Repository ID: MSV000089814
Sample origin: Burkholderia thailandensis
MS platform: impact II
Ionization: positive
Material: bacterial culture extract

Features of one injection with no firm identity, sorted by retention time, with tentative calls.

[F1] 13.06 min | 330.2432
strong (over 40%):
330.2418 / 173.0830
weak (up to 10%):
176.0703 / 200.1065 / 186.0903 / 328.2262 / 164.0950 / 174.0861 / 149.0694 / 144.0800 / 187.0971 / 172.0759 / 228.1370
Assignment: Best ion formula, uncertain: C21H32NO2+. Class: Quinolines and derivatives. (p = 0.61).
Peak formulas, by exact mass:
  144.0800 C10H10N+
  172.0759 C11H10NO+
  173.0830 C11H11NO+•
  176.0703 C10H10NO2+
  186.0903 C12H12NO+
  200.1065 C13H14NO+
  228.1370 C15H18NO+
  330.2418 C21H32NO2+ (precursor)
Candidates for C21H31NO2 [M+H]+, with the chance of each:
  1-hydroxy-3-methyl-2-undecylquinolin-4-one, CCCCCCCCCCCc1c(C)c(=O)c2ccccc2n1O: 0.33
  1-hydroxy-2-methyl-3-undecylquinolin-4-one, CCCCCCCCCCCc1c(C)n(O)c2ccccc2c1=O: 0.07
  2-dodecyl-1-hydroxyquinolin-4-one, CCCCCCCCCCCCc1cc(=O)c2ccccc2n1O: 0.05
  none of these: 0.55

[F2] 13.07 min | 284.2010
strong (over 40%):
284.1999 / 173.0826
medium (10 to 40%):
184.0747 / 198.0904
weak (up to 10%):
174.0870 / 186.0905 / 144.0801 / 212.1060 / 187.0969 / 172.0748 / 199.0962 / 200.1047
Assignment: Tentatively 3-methyl-2-[(E)-non-2-enyl]-1H-quinolin-4-one, CCCCCCC=CCc1[nH]c2ccccc2c(=O)c1C (C19H25NO, [M+H]+). Class: Quinolines and derivatives. (p = 0.62).
Peak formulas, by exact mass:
  144.0801 C10H10N+
  172.0748 C11H10NO+
  173.0826 C11H11NO+•
  184.0747 C12H10NO+
  186.0905 C12H12NO+
  198.0904 C13H12NO+
  212.1060 C14H14NO+
  284.1999 C19H26NO+ (precursor)
Candidates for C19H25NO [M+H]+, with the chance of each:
  3-methyl-2-[(E)-non-2-enyl]-1H-quinolin-4-one, CCCCCCC=CCc1[nH]c2ccccc2c(=O)c1C: 0.62
  2-methyl-3-[(Z)-non-2-enyl]-1H-quinolin-4-one, CCCCCCC=CCc1c(C)[nH]c2ccccc2c1=O: 0.06
  none of these: 0.32

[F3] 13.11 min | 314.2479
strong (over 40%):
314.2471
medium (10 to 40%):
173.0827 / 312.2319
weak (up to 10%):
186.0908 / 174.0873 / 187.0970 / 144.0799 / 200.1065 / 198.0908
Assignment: Likely 3-methyl-2-undecyl-1H-quinolin-4-one, CCCCCCCCCCCc1[nH]c2ccccc2c(=O)c1C or a close isomer (C21H31NO, [M+H]+). (p = 0.70).
Peak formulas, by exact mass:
  144.0799 C10H10N+
  173.0827 C11H11NO+•
  186.0908 C12H12NO+
  200.1065 C13H14NO+
  314.2471 C21H32NO+ (precursor)
Candidates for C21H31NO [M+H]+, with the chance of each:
  3-methyl-2-undecyl-1H-quinolin-4-one, CCCCCCCCCCCc1[nH]c2ccccc2c(=O)c1C: 0.70
  none of these: 0.30

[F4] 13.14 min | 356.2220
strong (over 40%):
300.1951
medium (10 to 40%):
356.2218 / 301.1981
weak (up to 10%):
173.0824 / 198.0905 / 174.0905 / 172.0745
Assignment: Best ion formula, uncertain: C22H30NO3+. Class: Quinolines and derivatives. (p = 0.81).
Peak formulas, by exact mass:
  172.0745 C11H10NO+
  174.0905 C11H12NO+
  198.0905 C13H12NO+
  300.1951 C19H26NO2+
  356.2218 C22H30NO3+ (precursor)

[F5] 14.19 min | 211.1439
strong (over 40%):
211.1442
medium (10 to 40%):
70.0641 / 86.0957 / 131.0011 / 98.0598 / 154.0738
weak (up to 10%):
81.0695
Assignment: Tentatively Cyclo(proline-leucine), CC(C)CC1NC(=O)C2CCCN2C1=O or a related isomer (C11H18N2O2, [M+H]+). Class: Carboxylic acids and derivatives. (p = 0.56).
Peak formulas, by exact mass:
  70.0641 C4H8N+
  81.0695 C6H9+
  86.0957 C5H12N+
  98.0598 C5H8NO+
  154.0738 C7H10N2O2+•
  211.1442 C11H19N2O2+ (precursor)
Candidates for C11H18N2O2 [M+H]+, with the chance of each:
  Cyclo(proline-leucine), CC(C)CC1NC(=O)C2CCCN2C1=O: 0.56
  CCCCC1NC(=O)C2CCCN2C1=O: 0.06
  none of these: 0.38

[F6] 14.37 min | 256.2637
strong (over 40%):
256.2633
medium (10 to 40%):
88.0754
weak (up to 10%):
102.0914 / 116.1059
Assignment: Likely Palmitamide, CCCCCCCCCCCCCCCC(N)=O or a close isomer (C16H33NO, [M+H]+). Class: Fatty Acyls. (p = 0.77).
Peak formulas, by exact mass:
  88.0754 C4H10NO+
  102.0914 C5H12NO+
  116.1059 C6H14NO+
  256.2633 C16H34NO+ (precursor)
Candidates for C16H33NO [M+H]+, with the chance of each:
  Palmitamide, CCCCCCCCCCCCCCCC(N)=O: 0.77
  none of these: 0.23

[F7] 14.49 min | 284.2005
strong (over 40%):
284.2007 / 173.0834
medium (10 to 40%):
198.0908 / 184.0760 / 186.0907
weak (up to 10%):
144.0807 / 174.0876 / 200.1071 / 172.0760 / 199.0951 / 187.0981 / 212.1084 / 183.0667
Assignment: Tentatively 3-methyl-2-[(E)-non-2-enyl]-1H-quinolin-4-one, CCCCCCC=CCc1[nH]c2ccccc2c(=O)c1C (C19H25NO, [M+H]+). Class: Quinolines and derivatives. (p = 0.62).
Peak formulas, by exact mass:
  144.0807 C10H10N+
  172.0760 C11H10NO+
  173.0834 C11H11NO+•
  184.0760 C12H10NO+
  186.0907 C12H12NO+
  198.0908 C13H12NO+
  200.1071 C13H14NO+
  284.2007 C19H26NO+ (precursor)
Candidates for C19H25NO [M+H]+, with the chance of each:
  3-methyl-2-[(E)-non-2-enyl]-1H-quinolin-4-one, CCCCCCC=CCc1[nH]c2ccccc2c(=O)c1C: 0.62
  2-methyl-3-[(Z)-non-2-enyl]-1H-quinolin-4-one, CCCCCCC=CCc1c(C)[nH]c2ccccc2c1=O: 0.06
  none of these: 0.32

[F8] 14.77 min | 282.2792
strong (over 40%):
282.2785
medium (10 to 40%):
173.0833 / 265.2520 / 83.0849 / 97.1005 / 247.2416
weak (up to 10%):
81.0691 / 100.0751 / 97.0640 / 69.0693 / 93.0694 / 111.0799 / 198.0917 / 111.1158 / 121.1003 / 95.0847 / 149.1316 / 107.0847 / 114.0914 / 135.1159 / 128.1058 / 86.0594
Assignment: The ion is C18H36NO+. (p = 0.99).
Peak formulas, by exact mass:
  69.0693 C5H9+
  81.0691 C6H9+
  83.0849 C6H11+
  86.0594 C4H8NO+
  93.0694 C7H9+
  95.0847 C7H11+
  97.0640 C6H9O+
  97.1005 C7H13+
  100.0751 C5H10NO+
  107.0847 C8H11+
  111.0799 C7H11O+
  111.1158 C8H15+
  114.0914 C6H12NO+
  121.1003 C9H13+
  128.1058 C7H14NO+
  135.1159 C10H15+
  149.1316 C11H17+
  247.2416 C18H31+
  265.2520 C18H33O+
  282.2785 C18H36NO+ (precursor)

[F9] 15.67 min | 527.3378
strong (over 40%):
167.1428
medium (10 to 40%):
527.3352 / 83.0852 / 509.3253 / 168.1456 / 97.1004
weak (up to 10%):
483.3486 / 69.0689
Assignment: Likely formula C32H46O6 ([M+H]+, ion C32H47O6+). (p = 0.75).
Peak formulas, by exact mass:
  69.0689 C5H9+
  83.0852 C6H11+
  97.1004 C7H13+
  167.1428 C11H19O+
  509.3253 C32H45O5+
  527.3352 C32H47O6+ (precursor)

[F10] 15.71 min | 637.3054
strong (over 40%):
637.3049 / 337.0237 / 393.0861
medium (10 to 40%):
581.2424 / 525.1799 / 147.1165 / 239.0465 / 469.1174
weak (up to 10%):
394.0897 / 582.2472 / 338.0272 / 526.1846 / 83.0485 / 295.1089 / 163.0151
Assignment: Best ion formula, uncertain: C33H51O8P2+. (p = 0.58).
Peak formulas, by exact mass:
  83.0485 C5H7O+
  147.1165 C11H15+
  163.0151 C5H8O4P+
  239.0465 C11H12O4P+
  295.1089 C15H20O4P+
  337.0237 C11H15O8P2+
  393.0861 C15H23O8P2+
  469.1174 C21H27O8P2+
  525.1799 C25H35O8P2+
  581.2424 C29H43O8P2+
  637.3049 C33H51O8P2+ (precursor)
Candidates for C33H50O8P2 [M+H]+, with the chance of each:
  CC(C)(C)c1ccc(OP2(=O)OCC3(CO2)COP(=O)(Oc2ccc(C(C)(C)C)cc2C(C)(C)C)OC3)c(C(C)(C)C)c1: 0.47
  none of these: 0.53

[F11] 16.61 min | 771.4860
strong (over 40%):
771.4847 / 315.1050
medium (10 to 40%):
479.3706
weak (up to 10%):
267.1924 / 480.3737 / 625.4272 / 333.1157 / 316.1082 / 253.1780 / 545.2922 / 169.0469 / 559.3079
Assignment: Likely formula C39H72O13 ([M+Na]+, ion C39H72NaO13+). (p = 0.84).
Peak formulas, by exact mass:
  169.0469 C6H10NaO4+
  253.1780 C13H26NaO3+
  267.1924 C14H28NaO3+
  315.1050 C12H20NaO8+
  333.1157 C12H22NaO9+
  625.4272 C33H62NaO9+
  771.4847 C39H72NaO13+ (precursor)
Candidates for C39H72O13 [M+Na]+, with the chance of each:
  CCCCCCCCCCCC(CC(=O)OC(CCCCCCCCCC)CC(=O)O)OC1OC(C)C(O)C(O)C1OC1OC(C)C(O)C(O)C1O (in silico): 0.13
  CCCCCCCCCCCC(CC(=O)O)OC(=O)CC(CCCCCCCCCC)OC1OC(C)C(O)C(O)C1OC1OC(C)C(O)C(O)C1O (in silico): 0.04
  none of these: 0.83

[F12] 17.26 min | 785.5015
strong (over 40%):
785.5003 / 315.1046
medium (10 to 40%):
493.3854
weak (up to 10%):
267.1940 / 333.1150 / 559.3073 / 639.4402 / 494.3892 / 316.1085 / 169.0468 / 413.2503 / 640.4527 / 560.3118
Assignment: Likely CCCCCCCCCCCC(CC(=O)O)OC(=O)CC(CCCCCCCCCCC)OC1OC(C)C(O)C(O)C1OC1OC(C)C(O)C(O)C1O or a close isomer (C40H74O13, [M+Na]+). Class: Fatty Acyls. (p = 0.72).
Peak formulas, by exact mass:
  169.0468 C6H10NaO4+
  267.1940 C16H27O3+
  315.1046 C12H20NaO8+
  333.1150 C12H22NaO9+
  413.2503 C20H38NaO7+
  493.3854 C28H54NaO5+
  559.3073 C26H48NaO11+
  785.5003 C40H74NaO13+ (precursor)
Candidates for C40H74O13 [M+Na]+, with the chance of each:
  CCCCCCCCCCCC(CC(=O)O)OC(=O)CC(CCCCCCCCCCC)OC1OC(C)C(O)C(O)C1OC1OC(C)C(O)C(O)C1O: 0.72
  none of these: 0.28

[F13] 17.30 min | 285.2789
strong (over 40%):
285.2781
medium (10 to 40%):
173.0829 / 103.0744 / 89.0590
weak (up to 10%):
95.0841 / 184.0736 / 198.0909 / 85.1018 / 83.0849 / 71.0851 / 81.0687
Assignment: Best ion formula, uncertain: C18H37O2+.

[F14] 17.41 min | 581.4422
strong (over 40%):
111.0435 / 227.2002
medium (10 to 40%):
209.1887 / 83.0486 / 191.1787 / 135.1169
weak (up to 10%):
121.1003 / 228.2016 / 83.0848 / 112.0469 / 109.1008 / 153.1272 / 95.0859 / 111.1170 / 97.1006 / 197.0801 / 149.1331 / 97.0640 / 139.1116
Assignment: Formula candidates: C34H61O7+ 0.51. The first would be C34H60O7 as [M+H]+. Under C34H61O7+: fragments: 227.2002 C14H27O2+, 209.1887 C14H25O+, 197.0801 C10H13O4+, 191.1787 C14H23+, 153.1272 C10H17O+, 149.1331 C11H17+, 139.1116 C9H15O+, 135.1169 C10H15+, 121.1003 C9H13+, 111.1170 C8H15+, 111.0435 C6H7O2+, 109.1008 C8H13+, 97.1006 C7H13+, 97.0640 C6H9O+, 95.0859 C7H11+, 83.0848 C6H11+, 83.0486 C5H7O+.

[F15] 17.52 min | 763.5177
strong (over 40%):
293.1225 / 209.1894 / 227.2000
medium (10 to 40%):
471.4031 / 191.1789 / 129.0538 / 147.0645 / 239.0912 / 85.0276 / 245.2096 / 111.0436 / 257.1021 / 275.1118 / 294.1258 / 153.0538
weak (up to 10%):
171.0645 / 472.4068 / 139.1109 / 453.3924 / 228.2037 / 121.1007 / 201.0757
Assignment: Tentatively CCCCCCCCCCCC(CC(=O)O)OC(=O)CC(CCCCCCCCCCC)OC1OC(C)C(O)C(O)C1OC1OC(C)C(O)C(O)C1O or a related isomer (C40H74O13, [M+H]+). (p = 0.55).
Peak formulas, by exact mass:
  85.0276 C4H5O2+
  111.0436 C6H7O2+
  121.1007 C9H13+
  129.0538 C6H9O3+
  139.1109 C9H15O+
  147.0645 C6H11O4+
  153.0538 C8H9O3+
  171.0645 C8H11O4+
  191.1789 C14H23+
  201.0757 C9H13O5+
  209.1894 C14H25O+
  227.2000 C14H27O2+
  239.0912 C12H15O5+
  245.2096 C14H29O3+
  257.1021 C12H17O6+
  275.1118 C12H19O7+
  293.1225 C12H21O8+
  453.3924 C28H53O4+
  471.4031 C28H55O5+
Candidates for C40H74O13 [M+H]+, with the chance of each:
  CCCCCCCCCCCC(CC(=O)O)OC(=O)CC(CCCCCCCCCCC)OC1OC(C)C(O)C(O)C1OC1OC(C)C(O)C(O)C1O: 0.55
  none of these: 0.45

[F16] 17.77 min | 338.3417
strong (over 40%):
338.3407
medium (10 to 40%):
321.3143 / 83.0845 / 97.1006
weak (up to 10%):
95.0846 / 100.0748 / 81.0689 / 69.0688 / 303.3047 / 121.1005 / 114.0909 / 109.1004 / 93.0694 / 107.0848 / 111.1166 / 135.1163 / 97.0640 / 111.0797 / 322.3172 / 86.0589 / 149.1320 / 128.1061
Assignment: Likely formula C22H43NO ([M+H]+, ion C22H44NO+). (p = 0.96).
Peak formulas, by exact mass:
  69.0688 C5H9+
  81.0689 C6H9+
  83.0845 C6H11+
  86.0589 C4H8NO+
  93.0694 C7H9+
  95.0846 C7H11+
  97.0640 C6H9O+
  97.1006 C7H13+
  100.0748 C5H10NO+
  107.0848 C8H11+
  109.1004 C8H13+
  111.0797 C7H11O+
  111.1166 C8H15+
  114.0909 C6H12NO+
  121.1005 C9H13+
  128.1061 C7H14NO+
  135.1163 C10H15+
  149.1320 C11H17+
  303.3047 C22H39+
  321.3143 C22H41O+
  338.3407 C22H44NO+ (precursor)

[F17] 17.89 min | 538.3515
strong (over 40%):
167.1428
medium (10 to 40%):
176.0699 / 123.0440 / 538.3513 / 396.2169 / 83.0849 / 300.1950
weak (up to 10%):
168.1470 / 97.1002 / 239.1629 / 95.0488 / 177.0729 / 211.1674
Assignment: By mass alone: 167.1428 C11H19O+, 123.0440 C7H7O2+, 95.0488 C6H7O+, 83.0849 C6H11+. Formula candidates: C33H48NO5+ 0.30.

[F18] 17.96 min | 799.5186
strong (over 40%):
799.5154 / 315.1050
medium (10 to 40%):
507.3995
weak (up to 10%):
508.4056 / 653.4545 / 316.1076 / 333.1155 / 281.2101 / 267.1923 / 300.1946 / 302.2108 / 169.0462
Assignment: Likely formula C41H76O13 ([M+Na]+, ion C41H76NaO13+). (p = 0.81).
Peak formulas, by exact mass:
  169.0462 C6H10NaO4+
  267.1923 C14H28NaO3+
  281.2101 C17H29O3+
  315.1050 C12H20NaO8+
  333.1155 C12H22NaO9+
  507.3995 C29H56NaO5+
  799.5154 C41H76NaO13+ (precursor)

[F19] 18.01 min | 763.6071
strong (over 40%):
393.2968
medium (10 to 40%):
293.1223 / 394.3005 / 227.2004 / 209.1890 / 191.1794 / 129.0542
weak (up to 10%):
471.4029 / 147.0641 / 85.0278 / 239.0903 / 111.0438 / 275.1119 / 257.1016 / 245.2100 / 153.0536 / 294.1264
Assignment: By mass alone: 129.0542 C6H9O3+, 111.0438 C6H7O2+, 85.0278 C4H5O2+.

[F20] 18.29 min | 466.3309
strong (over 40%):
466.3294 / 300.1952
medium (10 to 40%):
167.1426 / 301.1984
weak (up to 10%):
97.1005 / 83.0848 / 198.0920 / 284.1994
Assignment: Best ion formula, uncertain: C30H44NO3+. (p = 0.50).
Peak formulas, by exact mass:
  83.0848 C6H11+
  97.1005 C7H13+
  167.1426 C11H19O+
  284.1994 C19H26NO+
  300.1952 C19H26NO2+
  466.3294 C30H44NO3+ (precursor)

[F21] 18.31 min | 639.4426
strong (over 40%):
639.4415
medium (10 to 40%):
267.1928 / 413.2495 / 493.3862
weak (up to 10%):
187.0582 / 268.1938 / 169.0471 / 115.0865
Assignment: Tentatively CCCCCCCCCCCC(CC(=O)O)OC(=O)CC(CCCCCCCCCCC)OC1OC(C)C(O)C(O)C1O or a related isomer (C34H64O9, [M+Na]+). Class: Fatty Acyls. (p = 0.60).
Peak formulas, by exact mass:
  169.0471 C6H10NaO4+
  187.0582 C6H12NaO5+
  267.1928 C14H28NaO3+
  413.2495 C20H38NaO7+
  493.3862 C28H54NaO5+
  639.4415 C34H64NaO9+ (precursor)
Candidates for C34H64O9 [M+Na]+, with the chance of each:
  CCCCCCCCCCCC(CC(=O)O)OC(=O)CC(CCCCCCCCCCC)OC1OC(C)C(O)C(O)C1O: 0.60
  none of these: 0.40

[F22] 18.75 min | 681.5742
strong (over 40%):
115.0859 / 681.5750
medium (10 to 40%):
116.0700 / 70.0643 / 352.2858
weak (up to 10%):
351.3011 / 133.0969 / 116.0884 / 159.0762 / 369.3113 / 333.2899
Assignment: Tentatively CCCCCCCCCCCCCC(CC(=O)NC(CCCN)C(=O)O)OC(=O)CC(O)CCCCCCCC1CC1CCCCCC or a related isomer (C40H76N2O6, [M+H]+). (p = 0.53).
Peak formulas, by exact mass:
  70.0643 C4H8N+
  115.0859 C5H11N2O+
  116.0700 C5H10NO2+
  133.0969 C5H13N2O2+
  159.0762 C6H11N2O3+
  333.2899 C21H37N2O+
  351.3011 C21H39N2O2+
  352.2858 C24H36N2+•
  369.3113 C21H41N2O3+
  681.5750 C40H77N2O6+ (precursor)
Candidates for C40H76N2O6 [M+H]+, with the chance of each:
  CCCCCCCCCCCCCC(CC(=O)NC(CCCN)C(=O)O)OC(=O)C(O)CCCCCCCCC1CC1CCCCCC: 0.30
  CCCCCCCCCCCCCC(CC(=O)NC(CCCN)C(=O)O)OC(=O)CC(O)CCCCCCCC1CC1CCCCCC: 0.30
  none of these: 0.40
